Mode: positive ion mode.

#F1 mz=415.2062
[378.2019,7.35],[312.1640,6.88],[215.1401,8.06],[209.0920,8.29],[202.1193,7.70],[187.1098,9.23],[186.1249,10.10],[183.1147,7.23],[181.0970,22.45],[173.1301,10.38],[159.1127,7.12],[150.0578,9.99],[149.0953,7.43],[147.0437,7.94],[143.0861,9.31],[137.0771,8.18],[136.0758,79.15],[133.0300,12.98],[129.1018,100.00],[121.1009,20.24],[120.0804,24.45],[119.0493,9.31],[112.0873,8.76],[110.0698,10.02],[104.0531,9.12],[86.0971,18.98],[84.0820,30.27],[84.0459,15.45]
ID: Small ions: 143.0861 C11H11+, 136.0758 C8H10NO+, 121.1009 C9H13+, 112.0873 C5H10N3+, 86.0971 C5H12N+. Often a marker: 136.0758 (tyrosine immonium), 86.0971 (leucine or isoleucine immonium); isomers are possible. No confident formula. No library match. RT = 3.0 min

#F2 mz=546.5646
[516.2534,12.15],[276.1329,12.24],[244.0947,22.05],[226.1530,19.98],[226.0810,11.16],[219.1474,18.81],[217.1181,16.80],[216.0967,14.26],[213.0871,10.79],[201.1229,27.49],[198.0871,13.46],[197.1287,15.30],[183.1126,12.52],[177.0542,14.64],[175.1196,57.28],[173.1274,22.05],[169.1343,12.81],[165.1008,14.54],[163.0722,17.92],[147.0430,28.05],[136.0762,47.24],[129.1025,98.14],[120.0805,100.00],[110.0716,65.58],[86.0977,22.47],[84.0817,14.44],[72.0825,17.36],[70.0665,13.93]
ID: Small ions: 169.1343 C9H17N2O+, 136.0762 C8H10NO+, 110.0716 C5H8N3+. Often a marker: 136.0762 (tyrosine immonium), 110.0716 (histidine immonium); isomers are possible. No confident formula. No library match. RT = 3.0 min

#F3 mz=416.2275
[416.2260,15.77] <C20H34NO8+ (precursor)>,[392.2441,4.57],[259.1579,5.87],[242.1382,4.08] <C12H20NO4+>,[228.1241,7.51] <C11H18NO4+>,[217.1278,3.98],[216.1238,34.57] <C10H18NO4+>,[203.1104,7.08],[202.1075,100.00] <C9H16NO4+>,[201.1224,3.08],[162.0755,3.92],[159.0654,10.61] <C7H11O4+>,[157.1075,3.34],[146.0545,5.81],[145.0502,29.44] <C6H9O4+>,[136.0751,10.52] <C8H10NO+>,[130.0648,4.22] <C9H8N+>,[129.1017,25.10],[123.1171,17.00] <C9H15+>,[120.0807,8.40],[115.0417,3.92],[112.0883,5.02],[110.0725,15.17],[86.0969,9.30] <C5H12N+>,[84.0817,12.30] <C5H10N+>
ID: C20H34NO8+; most likely C20H33NO8 as [M+H]+. No structure assigned. This scan alone may not settle the call. Confidence 0.85. RT = 2.9 min

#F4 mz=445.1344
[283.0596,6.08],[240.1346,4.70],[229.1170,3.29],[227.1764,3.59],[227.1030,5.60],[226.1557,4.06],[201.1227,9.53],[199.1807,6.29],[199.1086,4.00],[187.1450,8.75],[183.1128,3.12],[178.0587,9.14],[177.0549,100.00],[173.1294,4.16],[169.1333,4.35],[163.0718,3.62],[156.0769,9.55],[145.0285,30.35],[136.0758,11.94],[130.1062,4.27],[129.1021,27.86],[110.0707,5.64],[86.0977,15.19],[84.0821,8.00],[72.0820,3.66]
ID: Small ions: 156.0769 C6H10N3O2+, 136.0758 C8H10NO+. No confident formula. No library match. RT = 3.0 min

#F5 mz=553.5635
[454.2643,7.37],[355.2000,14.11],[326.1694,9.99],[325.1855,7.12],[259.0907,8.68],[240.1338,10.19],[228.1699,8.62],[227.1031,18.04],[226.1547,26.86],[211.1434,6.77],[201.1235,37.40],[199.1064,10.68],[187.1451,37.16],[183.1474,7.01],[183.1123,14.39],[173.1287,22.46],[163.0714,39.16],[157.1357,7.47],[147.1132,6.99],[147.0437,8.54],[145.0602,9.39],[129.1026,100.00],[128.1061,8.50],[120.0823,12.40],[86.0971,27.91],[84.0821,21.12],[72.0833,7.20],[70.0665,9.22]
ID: Small ions: 173.1287 C8H17N2O2+, 147.1132 C6H15N2O2+, 86.0971 C5H12N+. Often a marker: 86.0971 (leucine or isoleucine immonium); isomers are possible. No confident formula. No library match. RT = 3.0 min

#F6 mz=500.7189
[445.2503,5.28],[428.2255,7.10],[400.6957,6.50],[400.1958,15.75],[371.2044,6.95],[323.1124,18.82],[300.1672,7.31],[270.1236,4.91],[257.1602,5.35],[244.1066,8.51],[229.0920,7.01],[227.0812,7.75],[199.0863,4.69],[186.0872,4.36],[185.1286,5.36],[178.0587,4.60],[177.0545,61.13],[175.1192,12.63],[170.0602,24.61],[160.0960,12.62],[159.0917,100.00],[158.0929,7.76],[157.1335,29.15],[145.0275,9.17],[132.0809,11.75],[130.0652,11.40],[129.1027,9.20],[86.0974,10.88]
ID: Small ions: 159.0917 C10H11N2+, 158.0929 C6H12N3O2+, 132.0809 C9H10N+, 130.0652 C9H8N+. Often a marker: 159.0917 (tryptophan immonium); isomers are possible. No confident formula. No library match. RT = 3.0 min

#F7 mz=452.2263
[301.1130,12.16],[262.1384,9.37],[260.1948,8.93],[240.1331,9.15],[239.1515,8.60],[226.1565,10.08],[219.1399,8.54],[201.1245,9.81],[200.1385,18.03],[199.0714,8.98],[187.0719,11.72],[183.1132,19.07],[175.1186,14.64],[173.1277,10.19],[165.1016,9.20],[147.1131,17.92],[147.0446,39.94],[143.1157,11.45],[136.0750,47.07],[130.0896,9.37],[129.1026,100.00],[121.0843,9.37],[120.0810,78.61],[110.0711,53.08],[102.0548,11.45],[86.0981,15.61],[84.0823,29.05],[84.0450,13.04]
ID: Small ions: 147.1131 C6H15N2O2+, 110.0711 C5H8N3+, 102.0548 C4H8NO2+, 84.0450 C4H6NO+. Often a marker: 110.0711 (histidine immonium); isomers are possible. No confident formula. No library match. RT = 2.9 min

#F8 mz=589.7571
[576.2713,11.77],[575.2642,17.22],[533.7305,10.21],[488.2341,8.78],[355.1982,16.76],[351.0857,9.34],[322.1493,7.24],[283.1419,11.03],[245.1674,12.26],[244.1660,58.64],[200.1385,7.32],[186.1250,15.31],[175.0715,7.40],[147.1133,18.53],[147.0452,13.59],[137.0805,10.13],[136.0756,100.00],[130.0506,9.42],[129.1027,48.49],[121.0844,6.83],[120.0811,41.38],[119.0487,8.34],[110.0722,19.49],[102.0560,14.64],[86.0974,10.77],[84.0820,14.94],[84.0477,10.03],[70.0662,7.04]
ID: Small ions: 147.1133 C6H15N2O2+, 130.0506 C5H8NO3+. No confident formula. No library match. RT = 3.0 min

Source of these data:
Sample origin: Solanum tuberosum
Instrument: maXis
Preparation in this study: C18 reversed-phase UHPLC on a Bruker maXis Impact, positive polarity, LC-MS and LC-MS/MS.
Sample: method: C18 RP-UHPLC, positive mode, maXis Impact
Data set: Food potato 2018
